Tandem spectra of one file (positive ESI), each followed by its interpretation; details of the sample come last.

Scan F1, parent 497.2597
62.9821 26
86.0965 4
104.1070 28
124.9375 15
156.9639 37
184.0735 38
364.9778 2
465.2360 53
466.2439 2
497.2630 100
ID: Low-mass fragments fit 104.1070 C5H14NO+, 86.0965 C5H12N+. Retention time: 501 s.

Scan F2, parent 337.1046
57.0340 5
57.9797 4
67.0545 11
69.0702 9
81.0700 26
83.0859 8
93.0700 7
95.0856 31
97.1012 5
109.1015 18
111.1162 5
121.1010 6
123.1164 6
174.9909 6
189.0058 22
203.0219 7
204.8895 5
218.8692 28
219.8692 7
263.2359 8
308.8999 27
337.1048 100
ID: Ion C18H18NaO5+, likely [M+Na]+ of C18H18O5; structure open. Retention time: 506 s.
Peak assignments: m/z 57.0340 C3H5O+ | m/z 67.0545 C5H7+ | m/z 69.0702 C5H9+ | m/z 81.0700 C6H9+ | m/z 83.0859 C6H11+ | m/z 93.0700 C7H9+ | m/z 95.0856 C7H11+ | m/z 97.1012 C7H13+ | m/z 109.1015 C8H13+ | m/z 121.1010 C9H13+ | m/z 337.1048 C18H18NaO5+ precursor

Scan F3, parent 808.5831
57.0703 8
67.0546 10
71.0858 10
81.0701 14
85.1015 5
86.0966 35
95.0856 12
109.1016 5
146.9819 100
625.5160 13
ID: Ion C44H84NNaO8P+, likely [M+Na]+ of C44H84NO8P; structure open. Class: Glycerophospholipids. Retention time: 507 s.
Peak assignments: m/z 57.0703 C4H9+ | m/z 67.0546 C5H7+ | m/z 71.0858 C5H11+ | m/z 81.0701 C6H9+ | m/z 85.1015 C6H13+ | m/z 86.0966 C5H12N+ | m/z 95.0856 C7H11+ | m/z 109.1016 C8H13+ | m/z 146.9819 C2H5NaO4P+

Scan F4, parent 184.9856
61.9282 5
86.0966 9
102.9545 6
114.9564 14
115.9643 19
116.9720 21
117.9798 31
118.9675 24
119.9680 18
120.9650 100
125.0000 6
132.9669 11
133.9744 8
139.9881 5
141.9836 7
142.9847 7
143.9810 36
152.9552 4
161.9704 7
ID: Likely inorganic or metal-containing ion. Retention time: 507 s.

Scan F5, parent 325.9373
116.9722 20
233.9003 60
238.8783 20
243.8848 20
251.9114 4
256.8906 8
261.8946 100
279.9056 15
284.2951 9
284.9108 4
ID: Likely inorganic or metal-containing ion. Retention time: 507 s.

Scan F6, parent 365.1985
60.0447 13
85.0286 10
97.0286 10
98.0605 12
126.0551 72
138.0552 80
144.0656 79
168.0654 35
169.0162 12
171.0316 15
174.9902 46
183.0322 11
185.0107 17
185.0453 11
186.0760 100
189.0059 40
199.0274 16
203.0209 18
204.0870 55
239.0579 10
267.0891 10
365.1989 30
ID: Likely metal adduct ion. A better scan would help confirm this. Retention time: 507 s.

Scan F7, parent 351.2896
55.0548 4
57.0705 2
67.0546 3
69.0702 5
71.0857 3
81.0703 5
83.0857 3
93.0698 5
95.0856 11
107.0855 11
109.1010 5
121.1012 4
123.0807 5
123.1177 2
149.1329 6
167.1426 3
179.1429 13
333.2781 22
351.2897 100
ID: Tentatively 3,4-Dimethyl-5-pentyl-2-furanundecanoic acid, CCCCCc1oc(CCCCCCCCCCC(=O)O)c(C)c1C or a related isomer (C22H38O3, [M+H]+). Retention time: 509 s.
Peak assignments: m/z 55.0548 C4H7+ | m/z 57.0705 C4H9+ | m/z 67.0546 C5H7+ | m/z 69.0702 C5H9+ | m/z 71.0857 C5H11+ | m/z 81.0703 C6H9+ | m/z 83.0857 C6H11+ | m/z 93.0698 C7H9+ | m/z 95.0856 C7H11+ | m/z 107.0855 C8H11+ | m/z 109.1010 C8H13+ | m/z 121.1012 C9H13+ | m/z 123.0807 C8H11O+ | m/z 123.1177 C9H15+ | m/z 149.1329 C11H17+ | m/z 167.1426 C11H19O+ | m/z 179.1429 C12H19O+ | m/z 333.2781 C22H37O2+ | m/z 351.2897 C22H39O3+ precursor
Chance of each structure for C22H38O3 [M+H]+: 3,4-Dimethyl-5-pentyl-2-furanundecanoic acid, CCCCCc1oc(CCCCCCCCCCC(=O)O)c(C)c1C (0.62) | none of these (0.38)

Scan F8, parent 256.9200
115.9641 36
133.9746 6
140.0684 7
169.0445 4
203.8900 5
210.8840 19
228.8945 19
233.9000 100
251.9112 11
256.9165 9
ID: Likely inorganic or metal-containing ion. Retention time: 514 s.

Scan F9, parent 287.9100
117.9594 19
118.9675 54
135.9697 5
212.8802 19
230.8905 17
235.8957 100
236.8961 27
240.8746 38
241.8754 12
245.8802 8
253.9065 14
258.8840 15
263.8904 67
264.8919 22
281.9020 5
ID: Likely inorganic or metal-containing ion. Retention time: 515 s.

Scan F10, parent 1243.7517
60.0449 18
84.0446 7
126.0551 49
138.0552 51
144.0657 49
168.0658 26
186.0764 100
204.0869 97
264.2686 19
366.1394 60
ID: Tentatively iGb4Cer t18:0/16:1, CCCCCCC=CCCCCCCCC(=O)NC(COC1OC(CO)C(OC2OC(CO)C(O)C(OC3OC(CO)C(O)C(OC4OC(CO)C(O)C(O)C4NC(C)=O)C3O)C2O)C(O)C1O)C(O)C(O)CCCCCCCCCCCCCC or a related isomer (C60H110N2O24, [M+H]+). Class: Sphingolipids. Retention time: 521 s.
Peak assignments: m/z 60.0449 C2H6NO+ | m/z 84.0446 C4H6NO+ | m/z 126.0551 C6H8NO2+ | m/z 138.0552 C7H8NO2+ | m/z 144.0657 C6H10NO3+ | m/z 168.0658 C8H10NO3+ | m/z 186.0764 C8H12NO4+ | m/z 204.0869 C8H14NO5+ | m/z 264.2686 C18H34N+ | m/z 366.1394 C14H24NO10+

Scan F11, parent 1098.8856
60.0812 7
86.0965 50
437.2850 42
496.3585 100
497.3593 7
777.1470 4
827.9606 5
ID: Low-mass fragments fit 86.0965 C5H12N+, 60.0812 C3H10N+. Retention time: 530 s.

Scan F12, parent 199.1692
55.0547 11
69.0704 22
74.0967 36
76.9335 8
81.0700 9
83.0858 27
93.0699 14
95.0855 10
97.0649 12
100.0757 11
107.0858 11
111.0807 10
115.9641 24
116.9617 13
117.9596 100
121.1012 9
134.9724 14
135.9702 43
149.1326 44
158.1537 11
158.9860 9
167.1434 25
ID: Ion C12H23O2+, likely [M+H]+ of C12H22O2; structure open. Much of the strong signal is not assigned to this ion. Retention time: 531 s.

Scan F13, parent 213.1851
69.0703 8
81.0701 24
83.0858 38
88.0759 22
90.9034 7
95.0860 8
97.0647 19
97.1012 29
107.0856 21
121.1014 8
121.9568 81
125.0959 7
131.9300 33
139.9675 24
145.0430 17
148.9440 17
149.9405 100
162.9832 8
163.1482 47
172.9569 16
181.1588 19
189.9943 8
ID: The ion is C13H25O2+. Much of the strong signal is not assigned to this ion. Retention time: 531 s.

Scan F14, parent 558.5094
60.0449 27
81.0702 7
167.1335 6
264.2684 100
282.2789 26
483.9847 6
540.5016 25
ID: Probably Cer 33:0;O4, C33H67NO5, as [M+H]+. Retention time: 535 s.
Peak assignments: m/z 60.0449 C2H6NO+ | m/z 81.0702 C6H9+ | m/z 264.2684 C18H34N+ | m/z 282.2789 C18H36NO+ | m/z 540.5016 C33H66NO4+

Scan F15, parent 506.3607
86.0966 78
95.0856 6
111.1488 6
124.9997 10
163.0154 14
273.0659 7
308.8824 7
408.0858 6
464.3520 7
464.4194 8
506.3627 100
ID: Tentative composition C26H53NO6P+. Retention time: 537 s.
Peak assignments: m/z 86.0966 C5H12N+ | m/z 95.0856 C7H11+ | m/z 124.9997 C2H6O4P+ | m/z 163.0154 C5H8O4P+ | m/z 464.3520 C24H51NO5P+ | m/z 506.3627 C26H53NO6P+ precursor

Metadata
Species: Mus musculus
Acquired on: Q Exactive
Method: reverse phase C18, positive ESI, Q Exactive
Material: jejunum
Extract: methanol-water (1:1)
Title: ABX 3D Mouse Plates 1-16
Repository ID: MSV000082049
